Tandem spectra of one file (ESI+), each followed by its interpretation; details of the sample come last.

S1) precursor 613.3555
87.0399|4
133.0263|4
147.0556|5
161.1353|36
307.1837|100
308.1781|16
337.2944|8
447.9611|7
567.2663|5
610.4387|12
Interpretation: Best ion formula, uncertain: C40H45N4O2+. This scan alone may not settle the call. Much of the strong signal is not assigned to this ion. Retention time: 11.3 min.

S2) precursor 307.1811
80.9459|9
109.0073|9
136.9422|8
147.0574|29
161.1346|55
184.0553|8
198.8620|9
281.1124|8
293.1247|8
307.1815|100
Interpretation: The ion is C20H23N2O+. Retention time: 11.3 min.

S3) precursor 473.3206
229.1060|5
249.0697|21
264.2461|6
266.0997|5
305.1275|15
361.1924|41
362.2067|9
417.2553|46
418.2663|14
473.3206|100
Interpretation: Mass differences fit C4H8 to 417.2553. C29H46O3P+; most likely C29H45O3P as [M+H]+. No structure assigned. This scan alone may not settle the call. (p = 0.84). Retention time: 11.6 min.
Chance of each structure for C29H45O3P [M+H]+: CC(C)(C)c1ccc(OP(C)(=O)Oc2ccc(C(C)(C)C)cc2C(C)(C)C)c(C(C)(C)C)c1 20%; bis(2,4-ditert-butylphenyl) methyl phosphite, COP(Oc1ccc(C(C)(C)C)cc1C(C)(C)C)Oc1ccc(C(C)(C)C)cc1C(C)(C)C 11%; Cc1cc(C(C)(C)C)c(OP(O)Oc2ccc(C(C)(C)C)cc2C(C)(C)C)c(C(C)(C)C)c1 9%; something else 60%

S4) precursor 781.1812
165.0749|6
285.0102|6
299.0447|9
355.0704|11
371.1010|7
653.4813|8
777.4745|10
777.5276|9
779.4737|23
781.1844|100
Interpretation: No formula scored well. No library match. Retention time: 12.8 min.

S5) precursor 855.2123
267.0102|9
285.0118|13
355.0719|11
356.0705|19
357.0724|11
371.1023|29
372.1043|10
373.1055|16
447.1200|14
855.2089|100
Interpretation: Best ion formula, uncertain: C42H40NaO18+. This scan alone may not settle the call. (p = 0.78). Retention time: 13.4 min.

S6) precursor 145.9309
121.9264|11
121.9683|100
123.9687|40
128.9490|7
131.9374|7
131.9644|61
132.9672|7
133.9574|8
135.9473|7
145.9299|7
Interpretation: Likely inorganic or metal-containing ion. (p = 0.80). Retention time: 15.0 min.

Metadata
Sample origin: Citrus sinensis
MS platform: maXis 4G
Preparation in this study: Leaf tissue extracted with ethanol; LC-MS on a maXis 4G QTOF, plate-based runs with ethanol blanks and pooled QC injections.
This injection: extract: ethanol; material: leaf; strain: Valencia orange
Project: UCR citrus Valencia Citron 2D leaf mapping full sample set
